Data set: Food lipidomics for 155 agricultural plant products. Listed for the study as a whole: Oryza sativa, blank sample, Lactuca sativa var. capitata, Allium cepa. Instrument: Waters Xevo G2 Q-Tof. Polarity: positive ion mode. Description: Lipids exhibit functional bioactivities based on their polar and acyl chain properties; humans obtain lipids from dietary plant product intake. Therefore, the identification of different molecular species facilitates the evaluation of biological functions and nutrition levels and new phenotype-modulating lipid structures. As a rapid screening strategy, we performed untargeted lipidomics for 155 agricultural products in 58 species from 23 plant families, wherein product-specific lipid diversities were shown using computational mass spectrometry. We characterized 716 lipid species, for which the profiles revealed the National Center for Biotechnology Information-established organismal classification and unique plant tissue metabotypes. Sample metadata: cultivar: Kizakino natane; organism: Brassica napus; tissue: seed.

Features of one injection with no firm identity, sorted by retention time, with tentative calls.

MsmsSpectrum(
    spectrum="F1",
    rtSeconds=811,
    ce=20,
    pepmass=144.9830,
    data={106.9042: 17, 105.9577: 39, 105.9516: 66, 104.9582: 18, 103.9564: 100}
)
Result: Best ion formula, uncertain: C5H2N2NaS+. A better scan would help confirm this. Much of the strong signal is not assigned to this ion.

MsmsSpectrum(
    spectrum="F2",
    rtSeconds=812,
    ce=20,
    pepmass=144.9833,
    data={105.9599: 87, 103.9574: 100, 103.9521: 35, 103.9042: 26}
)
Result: Likely inorganic or metal-containing ion.

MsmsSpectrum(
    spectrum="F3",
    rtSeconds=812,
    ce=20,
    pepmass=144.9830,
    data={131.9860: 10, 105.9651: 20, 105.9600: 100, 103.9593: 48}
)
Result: Likely inorganic or metal-containing ion.

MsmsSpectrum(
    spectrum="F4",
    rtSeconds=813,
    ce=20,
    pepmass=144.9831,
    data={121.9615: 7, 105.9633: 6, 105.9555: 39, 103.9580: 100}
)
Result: Best ion formula, uncertain: C5H2N2NaS+. A better scan would help confirm this. Much of the strong signal is not assigned to this ion.

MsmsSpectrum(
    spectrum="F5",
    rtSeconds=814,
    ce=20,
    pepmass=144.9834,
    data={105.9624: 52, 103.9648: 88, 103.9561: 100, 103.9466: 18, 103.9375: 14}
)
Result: Best ion formula, uncertain: C5H2N2NaS+. A better scan would help confirm this. Much of the strong signal is not assigned to this ion.

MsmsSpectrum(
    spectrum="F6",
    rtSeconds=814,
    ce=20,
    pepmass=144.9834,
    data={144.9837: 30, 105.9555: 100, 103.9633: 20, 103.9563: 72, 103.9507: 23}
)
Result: Best ion formula, uncertain: C5H2N2NaS+. A better scan would help confirm this. Much of the strong signal is not assigned to this ion.

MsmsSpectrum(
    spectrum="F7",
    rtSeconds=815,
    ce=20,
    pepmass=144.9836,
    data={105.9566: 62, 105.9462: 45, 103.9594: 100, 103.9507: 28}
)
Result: Likely inorganic or metal-containing ion.

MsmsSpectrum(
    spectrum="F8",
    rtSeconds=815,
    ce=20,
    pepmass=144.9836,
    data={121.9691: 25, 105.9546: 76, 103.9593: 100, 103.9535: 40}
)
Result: Likely inorganic or metal-containing ion.

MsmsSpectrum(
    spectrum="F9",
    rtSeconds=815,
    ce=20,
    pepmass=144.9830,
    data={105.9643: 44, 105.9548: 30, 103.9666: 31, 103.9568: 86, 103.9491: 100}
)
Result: Likely inorganic or metal-containing ion. A better scan would help confirm this.

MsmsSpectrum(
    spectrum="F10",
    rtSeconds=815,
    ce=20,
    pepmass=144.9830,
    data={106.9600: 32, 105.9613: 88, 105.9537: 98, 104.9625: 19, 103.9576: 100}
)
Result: Best ion formula, uncertain: C5H2N2NaS+. A better scan would help confirm this. Much of the strong signal is not assigned to this ion.

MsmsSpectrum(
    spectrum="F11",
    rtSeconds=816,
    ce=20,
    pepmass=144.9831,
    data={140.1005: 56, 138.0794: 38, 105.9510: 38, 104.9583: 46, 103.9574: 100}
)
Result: Best ion formula, uncertain: C5H2N2NaS+. A better scan would help confirm this. Much of the strong signal is not assigned to this ion.

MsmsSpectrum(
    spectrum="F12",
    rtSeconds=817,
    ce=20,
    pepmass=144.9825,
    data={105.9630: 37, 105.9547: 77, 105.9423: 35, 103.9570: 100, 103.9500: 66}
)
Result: Likely inorganic or metal-containing ion.

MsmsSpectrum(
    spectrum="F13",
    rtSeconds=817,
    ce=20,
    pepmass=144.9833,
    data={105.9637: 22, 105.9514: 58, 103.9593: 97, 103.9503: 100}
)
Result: Likely inorganic or metal-containing ion.

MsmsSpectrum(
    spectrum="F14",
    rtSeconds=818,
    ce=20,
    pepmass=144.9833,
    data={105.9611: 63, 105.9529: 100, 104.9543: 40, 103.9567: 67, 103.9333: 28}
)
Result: Best ion formula, uncertain: C5H2N2NaS+. A better scan would help confirm this. Much of the strong signal is not assigned to this ion.

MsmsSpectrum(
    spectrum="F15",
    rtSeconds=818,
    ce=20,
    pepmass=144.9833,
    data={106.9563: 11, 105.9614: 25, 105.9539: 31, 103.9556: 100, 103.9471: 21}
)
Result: Best ion formula, uncertain: C5H2N2NaS+. A better scan would help confirm this. Much of the strong signal is not assigned to this ion.
